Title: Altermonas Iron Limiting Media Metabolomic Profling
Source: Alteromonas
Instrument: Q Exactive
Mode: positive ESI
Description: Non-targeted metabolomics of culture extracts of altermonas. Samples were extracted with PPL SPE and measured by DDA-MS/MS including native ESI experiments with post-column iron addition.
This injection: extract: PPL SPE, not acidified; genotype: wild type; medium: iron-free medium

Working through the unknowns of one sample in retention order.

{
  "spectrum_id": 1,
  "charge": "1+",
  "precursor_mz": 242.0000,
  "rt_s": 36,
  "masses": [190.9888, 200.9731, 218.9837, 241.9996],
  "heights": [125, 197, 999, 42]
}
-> Likely inorganic or metal-containing ion.

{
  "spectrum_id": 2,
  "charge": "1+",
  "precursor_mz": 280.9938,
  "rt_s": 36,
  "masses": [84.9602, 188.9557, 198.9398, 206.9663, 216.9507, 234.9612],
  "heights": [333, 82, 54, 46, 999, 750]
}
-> Likely inorganic or metal-containing ion.

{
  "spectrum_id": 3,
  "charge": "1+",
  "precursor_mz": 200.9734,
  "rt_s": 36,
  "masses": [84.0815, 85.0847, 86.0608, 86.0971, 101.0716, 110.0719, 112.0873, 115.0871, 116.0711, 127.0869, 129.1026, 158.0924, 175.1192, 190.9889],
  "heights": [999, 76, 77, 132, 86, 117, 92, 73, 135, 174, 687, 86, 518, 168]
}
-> No formula scored well. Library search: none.

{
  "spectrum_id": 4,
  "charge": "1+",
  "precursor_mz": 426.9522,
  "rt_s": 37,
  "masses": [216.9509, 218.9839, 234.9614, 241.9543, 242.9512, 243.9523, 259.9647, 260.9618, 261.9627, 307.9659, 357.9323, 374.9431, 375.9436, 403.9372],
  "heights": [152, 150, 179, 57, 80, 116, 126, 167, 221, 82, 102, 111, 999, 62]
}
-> Likely inorganic or metal-containing ion.

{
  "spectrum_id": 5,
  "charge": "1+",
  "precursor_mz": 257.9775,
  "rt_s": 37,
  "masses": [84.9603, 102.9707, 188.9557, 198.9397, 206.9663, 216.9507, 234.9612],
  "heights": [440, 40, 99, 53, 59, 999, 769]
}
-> Likely inorganic or metal-containing ion.

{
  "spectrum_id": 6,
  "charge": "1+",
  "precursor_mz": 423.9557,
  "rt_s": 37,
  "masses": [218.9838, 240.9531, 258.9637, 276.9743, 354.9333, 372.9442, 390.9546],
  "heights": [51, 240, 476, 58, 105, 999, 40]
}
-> Likely inorganic or metal-containing ion.

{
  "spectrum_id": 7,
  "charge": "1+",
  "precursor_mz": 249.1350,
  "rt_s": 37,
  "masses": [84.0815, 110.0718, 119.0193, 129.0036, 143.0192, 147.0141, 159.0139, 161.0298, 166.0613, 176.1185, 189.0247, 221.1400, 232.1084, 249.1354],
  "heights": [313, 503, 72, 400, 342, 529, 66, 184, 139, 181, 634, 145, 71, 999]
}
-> Likely formula C12H16N4O2 ([M+H]+, ion C12H17N4O2+).

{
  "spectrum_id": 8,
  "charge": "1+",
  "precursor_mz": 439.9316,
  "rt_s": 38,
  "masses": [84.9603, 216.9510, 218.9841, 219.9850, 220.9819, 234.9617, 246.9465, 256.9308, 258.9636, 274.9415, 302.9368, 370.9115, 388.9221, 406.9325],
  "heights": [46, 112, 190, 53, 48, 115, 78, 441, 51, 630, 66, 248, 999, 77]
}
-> Likely inorganic or metal-containing ion.

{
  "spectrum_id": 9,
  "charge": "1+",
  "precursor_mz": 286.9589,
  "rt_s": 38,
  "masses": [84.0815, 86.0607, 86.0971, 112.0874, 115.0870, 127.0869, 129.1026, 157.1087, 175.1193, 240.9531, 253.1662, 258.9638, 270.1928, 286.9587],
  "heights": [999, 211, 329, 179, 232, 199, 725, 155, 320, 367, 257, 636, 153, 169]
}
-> Likely inorganic or metal-containing ion. This scan alone may not settle the call.

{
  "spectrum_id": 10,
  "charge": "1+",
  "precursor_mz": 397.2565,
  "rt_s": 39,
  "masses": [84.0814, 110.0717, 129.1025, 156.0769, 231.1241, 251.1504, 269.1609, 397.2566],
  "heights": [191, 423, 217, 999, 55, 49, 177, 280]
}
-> [M+H]+ of C18H32N6O4; a weak lead is CC(C)CC(NC(=O)C(N)CCCCN)C(=O)NC(Cc1cnc[nH]1)C(=O)O or something close to it.
Ranked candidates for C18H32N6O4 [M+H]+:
- CC(C)CC(NC(=O)C(N)CCCCN)C(=O)NC(Cc1cnc[nH]1)C(=O)O 14%
- CCC(C)C(NC(=O)C(N)CCCCN)C(=O)NC(Cc1cnc[nH]1)C(=O)O 12%
- not listed 74%
Assigned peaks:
- m/z 397.2566 precursor
- m/z 269.1609 C12H21N4O3+
- m/z 251.1504 C12H19N4O2+
- m/z 156.0769 C6H10N3O2+
- m/z 129.1025 C6H13N2O+
- m/z 110.0717 C5H8N3+
- m/z 84.0814 C5H10N+

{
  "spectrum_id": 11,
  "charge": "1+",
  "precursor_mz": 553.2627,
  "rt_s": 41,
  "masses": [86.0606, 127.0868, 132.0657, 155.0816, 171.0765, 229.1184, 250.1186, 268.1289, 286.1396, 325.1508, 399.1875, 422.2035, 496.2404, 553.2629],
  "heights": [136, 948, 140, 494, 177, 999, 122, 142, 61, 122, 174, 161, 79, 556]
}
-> [M+H]+ of C24H36N6O9; a weak lead is NCC(=O)N1CCCC1C(=O)N1CC(O)CC1C(=O)NCC(=O)N1CCCC1C(=O)N1CC(O)CC1C(=O)O or something close to it.
Ranked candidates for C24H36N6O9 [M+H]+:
- NCC(=O)N1CCCC1C(=O)N1CC(O)CC1C(=O)NCC(=O)N1CCCC1C(=O)N1CC(O)CC1C(=O)O 55%
- not listed 45%
Assigned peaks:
- m/z 553.2629 precursor
- m/z 496.2404 C22H34N5O8+ (C2H3NO lost)
- m/z 422.2035 C19H28N5O6+
- m/z 399.1875 C17H27N4O7+
- m/z 286.1396 C12H20N3O5+
- m/z 268.1289 C12H18N3O4+
- m/z 250.1186 C12H16N3O3+
- m/z 229.1184 C10H17N2O4+
- m/z 171.0765 C7H11N2O3+
- m/z 155.0816 C7H11N2O2+
- m/z 132.0657 C5H10NO3+
- m/z 127.0868 C6H11N2O+
- m/z 86.0606 C4H8NO+

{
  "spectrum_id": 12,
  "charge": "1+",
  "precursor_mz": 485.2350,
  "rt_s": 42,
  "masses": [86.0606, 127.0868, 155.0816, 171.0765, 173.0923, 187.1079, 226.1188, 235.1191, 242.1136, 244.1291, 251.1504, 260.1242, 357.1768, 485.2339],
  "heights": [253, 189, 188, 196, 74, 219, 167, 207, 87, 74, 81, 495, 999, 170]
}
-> Likely formula C20H32N6O8 ([M+H]+, ion C20H33N6O8+). This scan alone may not settle the call.
Assigned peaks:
- m/z 485.2339 precursor
- m/z 357.1768 C15H25N4O6+
- m/z 260.1242 C10H18N3O5+
- m/z 251.1504 C12H19N4O2+
- m/z 244.1291 C10H18N3O4+
- m/z 242.1136 C10H16N3O4+
- m/z 235.1191 C11H15N4O2+
- m/z 226.1188 C10H16N3O3+
- m/z 187.1079 C8H15N2O3+
- m/z 173.0923 C7H13N2O3+
- m/z 171.0765 C7H11N2O3+
- m/z 155.0816 C7H11N2O2+
- m/z 127.0868 C6H11N2O+
- m/z 86.0606 C4H8NO+

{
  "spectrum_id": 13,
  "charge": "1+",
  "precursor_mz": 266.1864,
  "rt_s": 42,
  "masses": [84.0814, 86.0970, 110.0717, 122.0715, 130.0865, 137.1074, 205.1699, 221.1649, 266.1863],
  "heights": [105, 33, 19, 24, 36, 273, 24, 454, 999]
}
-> Ion formula probably C14H24N3O2+. This ion alone may not settle the call.
Assigned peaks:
- m/z 266.1863 precursor
- m/z 221.1649 C13H21N2O+ (CH3NO lost)
- m/z 205.1699 C13H21N2+ (CH3NO2 lost)
- m/z 137.1074 C8H13N2+
- m/z 130.0865 C6H12NO2+
- m/z 122.0715 C6H8N3+
- m/z 110.0717 C5H8N3+
- m/z 86.0970 C5H12N+
- m/z 84.0814 C5H10N+

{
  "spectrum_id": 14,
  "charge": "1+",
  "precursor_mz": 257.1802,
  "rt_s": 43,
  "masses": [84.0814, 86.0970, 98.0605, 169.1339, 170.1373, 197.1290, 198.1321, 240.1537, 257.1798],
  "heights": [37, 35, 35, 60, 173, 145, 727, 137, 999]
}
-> The ion is C11H22N5O2+. The selected precursor is its M+1 isotope peak.

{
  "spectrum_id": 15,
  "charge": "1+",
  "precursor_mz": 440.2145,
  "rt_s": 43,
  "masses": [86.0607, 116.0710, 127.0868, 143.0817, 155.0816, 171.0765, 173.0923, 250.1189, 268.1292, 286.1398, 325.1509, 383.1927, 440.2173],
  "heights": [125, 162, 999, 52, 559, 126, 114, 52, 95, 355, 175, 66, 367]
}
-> [M+H]+ of C19H29N5O7; probably NCC(=O)N1CCCC1C(=O)N1CC(O)CC1C(=O)NCC(=O)N1CCCC1C(=O)O or a near isomer.
Ranked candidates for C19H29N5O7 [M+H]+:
- NCC(=O)N1CCCC1C(=O)N1CC(O)CC1C(=O)NCC(=O)N1CCCC1C(=O)O 72%
- not listed 28%
Assigned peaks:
- m/z 440.2173 precursor
- m/z 383.1927 C17H27N4O6+ (C2H3NO lost)
- m/z 325.1509 C14H21N4O5+
- m/z 286.1398 C12H20N3O5+
- m/z 268.1292 C12H18N3O4+
- m/z 250.1189 C12H16N3O3+
- m/z 173.0923 C7H13N2O3+
- m/z 171.0765 C7H11N2O3+
- m/z 155.0816 C7H11N2O2+
- m/z 143.0817 C6H11N2O2+
- m/z 127.0868 C6H11N2O+
- m/z 116.0710 C5H10NO2+
- m/z 86.0607 C4H8NO+

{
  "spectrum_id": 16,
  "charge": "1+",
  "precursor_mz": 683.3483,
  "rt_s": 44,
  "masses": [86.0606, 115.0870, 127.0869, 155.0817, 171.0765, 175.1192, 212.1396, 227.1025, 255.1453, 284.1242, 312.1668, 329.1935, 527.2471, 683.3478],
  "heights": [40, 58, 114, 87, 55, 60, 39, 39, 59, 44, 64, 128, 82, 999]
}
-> Fragments with one fitting formula: 171.0765 C7H11N2O3+, 155.0817 C7H11N2O2+, 127.0869 C6H11N2O+, 115.0870 C5H11N2O+, 86.0606 C4H8NO+. Ranked ion formulas (unconfirmed): C32H51N4O12+ 0.13; C36H51N4O7S+ 0.13. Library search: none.

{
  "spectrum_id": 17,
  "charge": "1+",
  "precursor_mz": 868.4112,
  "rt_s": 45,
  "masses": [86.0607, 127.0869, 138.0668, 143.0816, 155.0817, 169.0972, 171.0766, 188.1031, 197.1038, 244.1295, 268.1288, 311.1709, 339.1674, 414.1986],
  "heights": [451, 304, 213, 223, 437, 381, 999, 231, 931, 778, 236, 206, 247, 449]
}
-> Fragments with one fitting formula: 171.0766 C7H11N2O3+, 169.0972 C8H13N2O2+, 155.0817 C7H11N2O2+, 143.0816 C6H11N2O2+, 127.0869 C6H11N2O+, 86.0607 C4H8NO+. No formula scored well. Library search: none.

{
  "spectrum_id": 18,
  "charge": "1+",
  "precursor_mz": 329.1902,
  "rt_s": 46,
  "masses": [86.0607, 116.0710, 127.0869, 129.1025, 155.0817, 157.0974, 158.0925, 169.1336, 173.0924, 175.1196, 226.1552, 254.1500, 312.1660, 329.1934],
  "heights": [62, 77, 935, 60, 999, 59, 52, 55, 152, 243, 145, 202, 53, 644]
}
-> Fragments with one fitting formula: 173.0924 C7H13N2O3+, 169.1336 C9H17N2O+, 158.0925 C6H12N3O2+, 157.0974 C7H13N2O2+, 155.0817 C7H11N2O2+, 129.1025 C6H13N2O+, 127.0869 C6H11N2O+, 116.0710 C5H10NO2+, 86.0607 C4H8NO+. Ranked ion formulas (unconfirmed): C16H29N2O3S+ 0.29. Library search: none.

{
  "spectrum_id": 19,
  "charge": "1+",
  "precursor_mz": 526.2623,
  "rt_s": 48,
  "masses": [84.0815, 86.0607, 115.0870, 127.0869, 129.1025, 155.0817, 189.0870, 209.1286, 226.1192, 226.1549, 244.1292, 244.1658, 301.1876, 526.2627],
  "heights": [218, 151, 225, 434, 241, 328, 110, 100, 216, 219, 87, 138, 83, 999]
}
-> Ion formula probably C22H36N7O8+.
Ranked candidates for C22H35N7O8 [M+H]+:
- CC(NC(=O)C1CCCN1C(=O)CN)C(=O)NC(CC(N)=O)C(=O)NC(C)C(=O)N1CCCC1C(=O)O (in silico) 8%
- CC(=O)NC(CO)C(=O)N1CCCC1C(=O)NC(C)C(=O)NCC(=O)NCC(=O)N1CCCC1C(N)=O 7%
- CC(NC(=O)C1CCCN1C(=O)CN)C(=O)NCC(=O)N1CCCC1C(=O)NC(C)C(=O)NCC(=O)O 6%
- not listed 79%
Assigned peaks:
- m/z 526.2627 precursor
- m/z 301.1876 C13H25N4O4+
- m/z 244.1658 C11H22N3O3+
- m/z 244.1292 C10H18N3O4+
- m/z 226.1549 C11H20N3O2+
- m/z 226.1192 C10H16N3O3+
- m/z 209.1286 C11H17N2O2+
- m/z 189.0870 C7H13N2O4+
- m/z 155.0817 C7H11N2O2+
- m/z 129.1025 C6H13N2O+
- m/z 127.0869 C6H11N2O+
- m/z 115.0870 C5H11N2O+
- m/z 86.0607 C4H8NO+
- m/z 84.0815 C5H10N+

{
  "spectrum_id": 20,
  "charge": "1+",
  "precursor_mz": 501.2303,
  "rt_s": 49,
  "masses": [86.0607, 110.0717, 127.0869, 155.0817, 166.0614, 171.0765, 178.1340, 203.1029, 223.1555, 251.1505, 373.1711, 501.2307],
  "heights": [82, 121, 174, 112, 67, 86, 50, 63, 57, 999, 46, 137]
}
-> Fragments with one fitting formula: 171.0765 C7H11N2O3+, 155.0817 C7H11N2O2+, 127.0869 C6H11N2O+, 110.0717 C5H8N3+, 86.0607 C4H8NO+. No formula scored well. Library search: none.

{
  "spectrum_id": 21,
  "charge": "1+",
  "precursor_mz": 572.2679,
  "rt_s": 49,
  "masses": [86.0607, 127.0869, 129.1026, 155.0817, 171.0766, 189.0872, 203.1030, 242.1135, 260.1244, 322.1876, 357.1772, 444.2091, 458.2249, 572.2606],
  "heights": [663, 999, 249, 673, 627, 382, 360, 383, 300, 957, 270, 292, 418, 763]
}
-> Fragments with one fitting formula: 171.0766 C7H11N2O3+, 155.0817 C7H11N2O2+, 129.1026 C6H13N2O+, 127.0869 C6H11N2O+, 86.0607 C4H8NO+. No formula scored well. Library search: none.

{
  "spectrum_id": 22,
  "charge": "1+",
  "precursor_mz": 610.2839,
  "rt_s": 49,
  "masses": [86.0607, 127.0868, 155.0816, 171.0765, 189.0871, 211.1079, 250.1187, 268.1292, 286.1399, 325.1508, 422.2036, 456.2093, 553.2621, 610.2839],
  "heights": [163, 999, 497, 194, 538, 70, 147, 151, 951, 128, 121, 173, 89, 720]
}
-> [M+H]+ of C26H39N7O10; a weak lead is NCC(=O)N1CCCC1C(=O)N1CC(O)CC1C(=O)NCC(=O)N1CCCC1C(=O)N1CC(O)CC1C(=O)NCC(=O)O or something close to it.
Ranked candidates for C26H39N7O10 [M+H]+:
- NCC(=O)N1CCCC1C(=O)N1CC(O)CC1C(=O)NCC(=O)N1CCCC1C(=O)N1CC(O)CC1C(=O)NCC(=O)O 62%
- not listed 38%
Assigned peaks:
- m/z 610.2839 precursor
- m/z 553.2621 C24H37N6O9+ (C2H3NO lost)
- m/z 456.2093 C19H30N5O8+
- m/z 286.1399 C12H20N3O5+
- m/z 268.1292 C12H18N3O4+
- m/z 250.1187 C12H16N3O3+
- m/z 211.1079 C10H15N2O3+
- m/z 189.0871 C7H13N2O4+
- m/z 171.0765 C7H11N2O3+
- m/z 155.0816 C7H11N2O2+
- m/z 127.0868 C6H11N2O+
- m/z 86.0607 C4H8NO+

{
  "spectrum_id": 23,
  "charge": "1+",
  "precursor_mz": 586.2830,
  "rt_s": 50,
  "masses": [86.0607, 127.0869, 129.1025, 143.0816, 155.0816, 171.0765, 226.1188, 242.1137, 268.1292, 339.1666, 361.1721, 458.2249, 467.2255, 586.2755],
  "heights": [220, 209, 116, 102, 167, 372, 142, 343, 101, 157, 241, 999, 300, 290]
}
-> Likely formula C24H39N7O10 ([M+H]+, ion C24H40N7O10+). This scan alone may not settle the call.
Assigned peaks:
- m/z 467.2255 C20H31N6O7+
- m/z 458.2249 C19H32N5O8+
- m/z 361.1721 C14H25N4O7+
- m/z 268.1292 C12H18N3O4+
- m/z 242.1137 C10H16N3O4+
- m/z 226.1188 C10H16N3O3+
- m/z 171.0765 C7H11N2O3+
- m/z 155.0816 C7H11N2O2+
- m/z 143.0816 C6H11N2O2+
- m/z 129.1025 C6H13N2O+
- m/z 127.0869 C6H11N2O+
- m/z 86.0607 C4H8NO+

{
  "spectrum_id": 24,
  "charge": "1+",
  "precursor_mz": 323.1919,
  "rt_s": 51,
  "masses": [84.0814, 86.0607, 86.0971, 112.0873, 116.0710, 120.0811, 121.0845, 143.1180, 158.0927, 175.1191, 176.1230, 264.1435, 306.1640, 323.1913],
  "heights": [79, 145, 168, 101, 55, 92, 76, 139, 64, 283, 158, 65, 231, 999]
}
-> Fragments with one fitting formula: 158.0927 C6H12N3O2+, 143.1180 C7H15N2O+, 120.0811 C8H10N+, 116.0710 C5H10NO2+, 112.0873 C5H10N3+, 86.0971 C5H12N+, 86.0607 C4H8NO+, 84.0814 C5H10N+. No formula scored well. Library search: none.

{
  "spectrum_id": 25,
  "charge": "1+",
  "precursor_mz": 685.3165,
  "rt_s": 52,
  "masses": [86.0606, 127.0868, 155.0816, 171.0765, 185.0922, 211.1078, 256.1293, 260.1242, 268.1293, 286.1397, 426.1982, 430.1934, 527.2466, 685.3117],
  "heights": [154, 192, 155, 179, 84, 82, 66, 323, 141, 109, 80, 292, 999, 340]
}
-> Ion formula probably C28H45N8O12+.
Assigned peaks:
- m/z 685.3117 precursor
- m/z 527.2466 C22H35N6O9+
- m/z 286.1397 C12H20N3O5+
- m/z 268.1293 C12H18N3O4+
- m/z 260.1242 C10H18N3O5+
- m/z 256.1293 C11H18N3O4+
- m/z 211.1078 C10H15N2O3+
- m/z 185.0922 C8H13N2O3+
- m/z 171.0765 C7H11N2O3+
- m/z 155.0816 C7H11N2O2+
- m/z 127.0868 C6H11N2O+
- m/z 86.0606 C4H8NO+

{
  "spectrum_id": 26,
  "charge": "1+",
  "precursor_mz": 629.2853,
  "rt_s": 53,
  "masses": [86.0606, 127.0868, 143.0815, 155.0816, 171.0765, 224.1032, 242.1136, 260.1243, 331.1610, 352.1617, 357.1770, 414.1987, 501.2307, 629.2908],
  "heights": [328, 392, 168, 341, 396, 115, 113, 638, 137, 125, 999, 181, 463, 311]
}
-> Fragments with one fitting formula: 171.0765 C7H11N2O3+, 155.0816 C7H11N2O2+, 143.0815 C6H11N2O2+, 127.0868 C6H11N2O+, 86.0606 C4H8NO+. No formula scored well. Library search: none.

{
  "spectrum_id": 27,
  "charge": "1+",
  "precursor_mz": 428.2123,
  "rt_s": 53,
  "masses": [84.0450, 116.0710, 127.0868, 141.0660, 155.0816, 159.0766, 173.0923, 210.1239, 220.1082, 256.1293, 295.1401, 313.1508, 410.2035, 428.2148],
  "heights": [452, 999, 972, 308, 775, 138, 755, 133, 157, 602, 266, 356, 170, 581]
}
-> Likely formula C18H29N5O7 ([M+H]+, ion C18H30N5O7+).
Ranked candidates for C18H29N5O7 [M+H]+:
- CC(O)C(NC(=O)C1CCCN1C(=O)CN)C(=O)NCC(=O)N1CCCC1C(=O)O (in silico) 18%
- not listed 82%
Assigned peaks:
- m/z 428.2148 precursor
- m/z 410.2035 C18H28N5O6+ (H2O lost)
- m/z 313.1508 C13H21N4O5+
- m/z 295.1401 C13H19N4O4+
- m/z 256.1293 C11H18N3O4+
- m/z 220.1082 C11H14N3O2+
- m/z 210.1239 C10H16N3O2+
- m/z 173.0923 C7H13N2O3+
- m/z 159.0766 C6H11N2O3+
- m/z 155.0816 C7H11N2O2+
- m/z 141.0660 C6H9N2O2+
- m/z 127.0868 C6H11N2O+
- m/z 116.0710 C5H10NO2+
- m/z 84.0450 C4H6NO+

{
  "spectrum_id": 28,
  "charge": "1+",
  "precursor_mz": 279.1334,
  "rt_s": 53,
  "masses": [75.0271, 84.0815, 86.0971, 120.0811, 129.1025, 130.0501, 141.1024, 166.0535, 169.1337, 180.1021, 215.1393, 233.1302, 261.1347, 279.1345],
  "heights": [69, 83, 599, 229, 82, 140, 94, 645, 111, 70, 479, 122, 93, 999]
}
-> Likely formula C14H18N2O4 ([M+H]+, ion C14H19N2O4+). This scan alone may not settle the call.
Ranked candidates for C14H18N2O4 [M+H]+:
- tyrosyl-proline, NC(Cc1ccc(O)cc1)C(=O)N1CCCC1C(=O)O 26%
- not listed 74%
Assigned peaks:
- m/z 279.1345 precursor
- m/z 180.1021 C10H14NO2+ (C4H5NO2 lost)
- m/z 166.0535 C11H6N2+•
- m/z 141.1024 C7H13N2O+
- m/z 130.0501 C5H8NO3+
- m/z 129.1025 C6H13N2O+
- m/z 120.0811 C8H10N+
- m/z 86.0971 C5H12N+
- m/z 84.0815 C5H10N+

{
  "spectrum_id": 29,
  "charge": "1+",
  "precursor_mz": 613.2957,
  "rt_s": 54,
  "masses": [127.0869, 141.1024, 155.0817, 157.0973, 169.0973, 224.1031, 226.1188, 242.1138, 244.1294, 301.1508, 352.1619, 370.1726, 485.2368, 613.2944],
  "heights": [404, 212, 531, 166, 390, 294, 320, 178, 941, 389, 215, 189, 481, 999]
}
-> Likely formula C25H40N8O10 ([M+H]+, ion C25H41N8O10+).
Assigned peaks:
- m/z 613.2944 precursor
- m/z 485.2368 C20H33N6O8+
- m/z 244.1294 C10H18N3O4+
- m/z 242.1138 C10H16N3O4+
- m/z 226.1188 C10H16N3O3+
- m/z 224.1031 C10H14N3O3+
- m/z 169.0973 C8H13N2O2+
- m/z 157.0973 C7H13N2O2+
- m/z 155.0817 C7H11N2O2+
- m/z 141.1024 C7H13N2O+
- m/z 127.0869 C6H11N2O+
